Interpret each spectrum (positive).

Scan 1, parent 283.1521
113.056; 0.02
121.101; 0.02 (C9H13+)
163.074; 0.02 (C10H11O2+)
189.083; 0.02
197.106; 0.02
231.016; 0.01
249.137; 0.01
257.030; 0.01
265.108; 0.02
265.143; 0.21 (C15H21O4+ (H2O lost))
266.141; 0.05
275.894; 0.02
281.140; 0.03
283.152; 1.00 (precursor)
Which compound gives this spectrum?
Ion formula probably C15H23O5+. This scan alone may not settle the call. It comes off at 2.4 min.
Candidates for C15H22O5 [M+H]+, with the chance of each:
  artemisinin, CC1CCC2C(C)C(=O)OC3OC4(C)CCC1C32OO4 (11%)
  11-O-debenzoyltashironin, CC1CCC2(O)C13CC(=O)C1(C)C(O)(OCC21C)C3O (5%)
  C=C1C(O)OC2OC3(C)CCC4C(C)CCC1C24OO3 (4%)
  something else (80%)

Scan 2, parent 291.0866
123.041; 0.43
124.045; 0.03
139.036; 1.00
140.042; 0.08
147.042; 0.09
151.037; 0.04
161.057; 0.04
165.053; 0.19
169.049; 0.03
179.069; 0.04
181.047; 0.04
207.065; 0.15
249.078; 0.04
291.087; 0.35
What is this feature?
The ion is C15H15O6+. This scan alone may not settle the call. Some main peaks are unassigned, so the spectrum may be mixed. It comes off at 2.1 min.

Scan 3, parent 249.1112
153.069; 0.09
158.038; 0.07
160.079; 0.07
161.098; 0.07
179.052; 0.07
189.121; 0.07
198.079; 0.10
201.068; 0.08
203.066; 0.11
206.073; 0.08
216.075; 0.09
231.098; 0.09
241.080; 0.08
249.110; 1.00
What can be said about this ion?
The ion is C14H17O4+. This scan alone may not settle the call. It comes off at 2.6 min.

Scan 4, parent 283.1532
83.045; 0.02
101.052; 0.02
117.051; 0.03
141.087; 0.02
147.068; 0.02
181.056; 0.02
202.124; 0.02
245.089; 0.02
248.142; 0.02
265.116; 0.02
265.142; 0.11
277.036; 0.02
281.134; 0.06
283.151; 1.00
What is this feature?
Ion formula probably C15H23O5+. This scan alone may not settle the call. It comes off at 2.5 min.

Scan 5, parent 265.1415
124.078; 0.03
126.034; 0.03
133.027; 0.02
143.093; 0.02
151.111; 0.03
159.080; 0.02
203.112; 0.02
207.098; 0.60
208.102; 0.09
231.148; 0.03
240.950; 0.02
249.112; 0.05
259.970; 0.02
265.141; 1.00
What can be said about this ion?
Ion formula probably C15H21O4+. This scan alone may not settle the call. It comes off at 2.6 min.

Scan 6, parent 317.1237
105.030; 0.05
149.058; 1.00 (C9H9O2+)
167.068; 0.09 (C9H11O3+)
184.070; 0.05
185.080; 0.15 (C9H13O4+)
194.055; 0.27
197.079; 0.34 (C10H13O4+)
209.079; 0.47 (C11H13O4+)
227.093; 0.17
235.090; 0.07
251.086; 0.09
263.092; 0.25 (C14H15O5+ (3 H2O lost))
281.104; 0.20
282.099; 0.06
What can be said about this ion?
Likely formula C14H20O8 ([M+H]+, ion C14H21O8+). It comes off at 2.3 min.

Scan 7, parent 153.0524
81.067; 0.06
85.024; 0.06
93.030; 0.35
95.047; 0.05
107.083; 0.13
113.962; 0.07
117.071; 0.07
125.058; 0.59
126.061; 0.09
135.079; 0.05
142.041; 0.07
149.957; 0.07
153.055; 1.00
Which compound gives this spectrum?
Precursor loses CO to 125.058, C2H4O2 to 93.030. It comes off at 2.4 min.

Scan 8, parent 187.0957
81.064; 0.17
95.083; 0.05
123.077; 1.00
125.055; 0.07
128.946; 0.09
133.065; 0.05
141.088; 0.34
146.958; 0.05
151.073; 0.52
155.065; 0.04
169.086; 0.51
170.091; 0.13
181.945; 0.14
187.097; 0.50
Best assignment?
The ion is C9H15O4+. This scan alone may not settle the call. It comes off at 2.4 min.

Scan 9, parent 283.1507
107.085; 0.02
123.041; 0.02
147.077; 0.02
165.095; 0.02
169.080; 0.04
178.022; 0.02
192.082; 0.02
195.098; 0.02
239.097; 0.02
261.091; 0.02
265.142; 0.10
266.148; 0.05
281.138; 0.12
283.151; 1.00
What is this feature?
Ion formula probably C15H23O5+. This scan alone may not settle the call. It comes off at 2.5 min.

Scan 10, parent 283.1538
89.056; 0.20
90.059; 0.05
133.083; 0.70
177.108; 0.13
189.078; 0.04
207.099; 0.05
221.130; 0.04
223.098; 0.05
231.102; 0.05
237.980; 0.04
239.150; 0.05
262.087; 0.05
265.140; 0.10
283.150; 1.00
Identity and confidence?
Ion formula probably C15H23O5+. This scan alone may not settle the call. It comes off at 2.2 min.

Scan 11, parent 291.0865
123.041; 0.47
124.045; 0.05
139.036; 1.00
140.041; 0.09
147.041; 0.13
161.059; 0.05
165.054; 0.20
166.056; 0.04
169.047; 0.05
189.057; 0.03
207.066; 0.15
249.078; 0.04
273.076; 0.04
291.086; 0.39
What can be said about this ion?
The ion is C15H15O6+. This scan alone may not settle the call. Some main peaks are unassigned, so the spectrum may be mixed. It comes off at 2.1 min.

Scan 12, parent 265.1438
119.085; 0.26 (C9H11+)
135.079; 0.24 (C9H11O+)
147.078; 0.21
175.113; 0.20 (C12H15O+ (C3H6O3 lost))
187.107; 0.23
189.093; 0.20
199.112; 0.20 (C14H15O+ (CH6O3 lost))
201.126; 0.43 (C14H17O+ (CH2O2 + H2O lost))
203.104; 0.37 (C13H15O2+ (C2H6O2 lost))
211.113; 0.24
217.119; 0.26 (C14H17O2+ (CH4O2 lost))
229.125; 0.27
247.133; 0.38 (C15H19O3+ (H2O lost))
265.143; 1.00 (precursor)
Annotation?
Likely formula C15H20O4 ([M+H]+, ion C15H21O4+). It comes off at 2.1 min.
Candidates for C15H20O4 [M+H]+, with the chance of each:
  Coronopilin, C=C1C(=O)OC2C1CCC(C)C1(O)CCC(=O)C21C (14%)
  Michelenolide, C=C1C(=O)OC2C1CCC1(C)OC1CCC1(C)OC21 (9%)
  something else (77%)

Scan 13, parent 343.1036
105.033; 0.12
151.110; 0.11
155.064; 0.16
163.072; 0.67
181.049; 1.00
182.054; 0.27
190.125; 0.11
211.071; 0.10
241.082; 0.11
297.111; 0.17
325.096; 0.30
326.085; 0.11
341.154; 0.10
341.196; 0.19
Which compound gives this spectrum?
The ion is C15H19O9+. This scan alone may not settle the call. Some main peaks are unassigned, so the spectrum may be mixed. It comes off at 2.5 min.

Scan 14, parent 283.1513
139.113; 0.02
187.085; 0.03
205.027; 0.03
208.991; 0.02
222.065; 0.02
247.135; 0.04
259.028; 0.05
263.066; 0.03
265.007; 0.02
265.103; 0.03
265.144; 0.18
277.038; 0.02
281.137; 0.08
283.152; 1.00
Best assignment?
Ion formula probably C15H23O5+. This scan alone may not settle the call. It comes off at 2.4 min.

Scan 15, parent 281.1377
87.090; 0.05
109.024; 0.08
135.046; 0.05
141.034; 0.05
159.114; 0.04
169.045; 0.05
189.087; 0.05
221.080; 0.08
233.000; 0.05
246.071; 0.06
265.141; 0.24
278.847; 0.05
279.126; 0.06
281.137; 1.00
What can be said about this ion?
Ion formula probably C15H21O5+. This scan alone may not settle the call. It comes off at 2.5 min.

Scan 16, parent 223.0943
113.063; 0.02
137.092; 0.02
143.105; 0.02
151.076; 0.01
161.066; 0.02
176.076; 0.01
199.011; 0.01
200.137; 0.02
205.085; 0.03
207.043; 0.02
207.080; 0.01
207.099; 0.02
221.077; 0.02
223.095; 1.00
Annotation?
The ion is C10H16NaO4+. This scan alone may not settle the call. It comes off at 2.1 min.

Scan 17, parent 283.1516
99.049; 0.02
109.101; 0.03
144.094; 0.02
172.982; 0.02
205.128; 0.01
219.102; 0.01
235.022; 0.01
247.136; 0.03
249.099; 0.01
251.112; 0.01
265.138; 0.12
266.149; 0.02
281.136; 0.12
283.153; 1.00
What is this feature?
Ion formula probably C15H23O5+. This scan alone may not settle the call. It comes off at 2.5 min.

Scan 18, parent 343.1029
105.029; 0.27
140.042; 0.13
155.069; 0.20 (C8H11O3+)
163.074; 1.00 (C10H11O2+)
181.050; 0.51 (C9H9O4+)
209.139; 0.13
227.076; 0.12 (C7H15O8+)
253.084; 0.10
283.077; 0.11 (C13H15O7+ (C2H4O2 lost))
302.051; 0.14
325.087; 0.22
341.129; 0.13
341.189; 0.25
341.275; 0.14
What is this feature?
Likely formula C15H20O10 ([M+H-H2O]+, ion C15H19O9+). This scan alone may not settle the call. It comes off at 2.4 min.
Candidates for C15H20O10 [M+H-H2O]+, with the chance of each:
  COc1cc(C(=O)OCC2OC(O)C(O)C(O)C2O)cc(OC)c1O (42%)
  Benzoic acid + 1O, 2MeO, O-Hex, COc1cc(C(=O)OC2OC(CO)C(O)C(O)C2O)cc(OC)c1O (8%)
  COc1cc(C(=O)OC2C(O)OC(CO)C(O)C2O)cc(OC)c1O (4%)
  COc1cc(C(=O)OCC(O)C(O)C(O)C(O)C=O)cc(OC)c1O (in silico) (3%)
  something else (43%)

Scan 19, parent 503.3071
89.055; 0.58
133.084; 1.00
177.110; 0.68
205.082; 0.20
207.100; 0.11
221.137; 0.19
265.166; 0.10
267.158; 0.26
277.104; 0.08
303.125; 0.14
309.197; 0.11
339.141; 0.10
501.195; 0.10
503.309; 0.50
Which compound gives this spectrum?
The ion is C22H47O12+. It comes off at 2.6 min.

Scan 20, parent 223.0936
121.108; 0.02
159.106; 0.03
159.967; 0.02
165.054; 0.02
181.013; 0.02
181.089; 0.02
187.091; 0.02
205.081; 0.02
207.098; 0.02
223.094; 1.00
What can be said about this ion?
The ion is C10H16NaO4+. This scan alone may not settle the call. It comes off at 2.1 min.

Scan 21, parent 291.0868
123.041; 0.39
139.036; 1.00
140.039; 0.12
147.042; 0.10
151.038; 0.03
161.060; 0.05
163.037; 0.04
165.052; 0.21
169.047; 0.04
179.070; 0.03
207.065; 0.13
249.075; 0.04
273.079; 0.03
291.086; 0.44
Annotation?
The ion is C15H15O6+. This scan alone may not settle the call. Some main peaks are unassigned, so the spectrum may be mixed. It comes off at 2.1 min.

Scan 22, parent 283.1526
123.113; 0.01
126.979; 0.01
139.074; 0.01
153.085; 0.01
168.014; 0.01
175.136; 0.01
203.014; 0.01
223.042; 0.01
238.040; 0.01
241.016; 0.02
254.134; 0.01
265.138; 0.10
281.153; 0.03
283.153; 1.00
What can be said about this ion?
Ion formula probably C15H23O5+. This scan alone may not settle the call. It comes off at 2.4 min.

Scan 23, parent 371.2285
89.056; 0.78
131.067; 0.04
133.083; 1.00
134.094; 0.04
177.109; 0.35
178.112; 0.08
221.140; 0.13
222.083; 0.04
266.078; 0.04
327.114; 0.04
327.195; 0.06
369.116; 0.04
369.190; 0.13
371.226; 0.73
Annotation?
The ion is C16H35O9+. This scan alone may not settle the call. Some main peaks are unassigned, so the spectrum may be mixed. It comes off at 2.4 min.

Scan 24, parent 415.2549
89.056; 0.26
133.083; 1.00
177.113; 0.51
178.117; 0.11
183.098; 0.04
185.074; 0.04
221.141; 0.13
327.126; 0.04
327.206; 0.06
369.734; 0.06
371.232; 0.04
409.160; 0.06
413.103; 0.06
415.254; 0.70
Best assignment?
[M+H]+ of C18H38O10, probably Nonaethylene glycol, OCCOCCOCCOCCOCCOCCOCCOCCOCCO. Some main peaks are unassigned, so the spectrum may be mixed. It comes off at 2.4 min.

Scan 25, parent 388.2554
89.056; 0.16
95.078; 0.09
123.075; 0.10
133.083; 0.49
149.095; 0.13 (C10H13O+)
177.112; 0.30 (C8H17O4+)
189.127; 0.08 (C13H17O+)
207.138; 1.00 (C13H19O2+)
208.141; 0.16
209.152; 0.07 (C13H21O2+)
225.152; 0.10
371.229; 0.97 (C16H35O9+ (NH3 lost))
372.227; 0.16
388.253; 0.15 (precursor)
Identity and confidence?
Ion formula probably C16H38NO9+. This ion alone may not settle the call. It comes off at 2.4 min.

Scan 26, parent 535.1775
157.048; 0.07 (C7H9O4+)
229.095; 0.06
235.044; 0.07
250.117; 0.08
317.006; 0.12
337.105; 0.59
338.116; 0.10
356.012; 0.05 (C13H5F3N3O6+)
360.078; 0.10
386.025; 0.07
402.008; 0.06
411.083; 0.05 (C23H14F3O4+)
499.237; 0.07
535.181; 1.00 (precursor)
Identity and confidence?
Ion formula probably C25H26F3N4O6+. This scan alone may not settle the call. It comes off at 2.0 min.

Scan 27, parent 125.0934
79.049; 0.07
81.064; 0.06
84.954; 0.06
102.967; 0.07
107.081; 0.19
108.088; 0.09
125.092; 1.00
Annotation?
Ion formula probably C6H14NaO+. This scan alone may not settle the call. It comes off at 2.5 min.

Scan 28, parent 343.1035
127.035; 0.03
140.046; 0.05
160.071; 0.03
163.072; 0.11
181.048; 1.00 (C9H9O4+)
182.046; 0.08
199.038; 0.03
199.061; 0.09 (C9H11O5+)
249.112; 0.03
325.095; 0.18
326.092; 0.03
341.163; 0.03
341.197; 0.12
341.255; 0.03
What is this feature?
Tentatively COc1cc(C(=O)OCC2OC(O)C(O)C(O)C2O)cc(OC)c1O or a related isomer (C15H20O10, [M+H-H2O]+). This scan alone may not settle the call. It comes off at 2.6 min.
Candidates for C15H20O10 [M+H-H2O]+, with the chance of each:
  COc1cc(C(=O)OCC2OC(O)C(O)C(O)C2O)cc(OC)c1O (34%)
  Benzoic acid + 1O, 2MeO, O-Hex, COc1cc(C(=O)OC2OC(CO)C(O)C(O)C2O)cc(OC)c1O (5%)
  something else (61%)

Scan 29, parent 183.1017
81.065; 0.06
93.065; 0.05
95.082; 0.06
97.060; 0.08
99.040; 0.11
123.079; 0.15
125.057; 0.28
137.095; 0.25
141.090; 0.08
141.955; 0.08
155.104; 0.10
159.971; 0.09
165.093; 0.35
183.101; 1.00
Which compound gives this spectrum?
Ion formula probably C10H15O3+. It comes off at 2.1 min.

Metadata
Organism: Homo sapiens
Mass spectrometer: maXis
Material: skin
Clinical group: healthy
Dataset: DrugMetabolism
MassIVE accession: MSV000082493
